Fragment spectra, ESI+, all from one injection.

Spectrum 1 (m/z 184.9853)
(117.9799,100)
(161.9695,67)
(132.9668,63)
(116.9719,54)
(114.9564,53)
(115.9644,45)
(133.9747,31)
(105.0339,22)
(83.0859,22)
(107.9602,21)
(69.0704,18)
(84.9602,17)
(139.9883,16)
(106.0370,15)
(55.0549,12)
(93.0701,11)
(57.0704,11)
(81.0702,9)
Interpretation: Likely inorganic or metal-containing ion. It comes off at 18.2 min.

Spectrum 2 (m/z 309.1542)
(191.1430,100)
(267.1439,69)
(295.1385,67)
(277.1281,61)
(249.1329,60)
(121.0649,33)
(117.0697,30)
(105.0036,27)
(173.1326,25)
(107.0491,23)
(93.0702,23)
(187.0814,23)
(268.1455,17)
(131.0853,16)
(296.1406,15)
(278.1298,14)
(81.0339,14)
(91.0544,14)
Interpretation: Ranked ion formulas (unconfirmed): C13H25O8+ (score 0.64, explains 63%). If right, neutral C13H24O8, [M+H]+. Assuming C13H25O8+: fragment formulas: 295.1385 C12H23O8+, 277.1281 C12H21O7+, 267.1439 C11H23O7+, 249.1329 C11H21O6+, 131.0853 C10H11+, 121.0649 C8H9O+, 117.0697 C9H9+, 107.0491 C7H7O+, 93.0702 C7H9+, 91.0544 C7H7+, 81.0339 C5H5O+. Neutral losses: CH4O to 277.1281, C2H2O to 267.1439, C2H4O2 to 249.1329. It comes off at 18.2 min.

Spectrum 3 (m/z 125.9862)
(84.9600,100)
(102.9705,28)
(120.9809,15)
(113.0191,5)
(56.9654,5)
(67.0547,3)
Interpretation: Reads as calcium adduct ion (CaC3H4NO2+). It comes off at 18.2 min.

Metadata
Source: Pavona decussata
Mass spectrometer: ThermoTM Q-ExactiveTM mass spectrometer
Preparation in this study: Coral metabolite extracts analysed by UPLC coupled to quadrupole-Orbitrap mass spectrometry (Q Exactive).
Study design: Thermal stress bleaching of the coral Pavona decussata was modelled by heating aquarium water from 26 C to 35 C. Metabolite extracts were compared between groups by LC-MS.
Sample: material: coral
Study: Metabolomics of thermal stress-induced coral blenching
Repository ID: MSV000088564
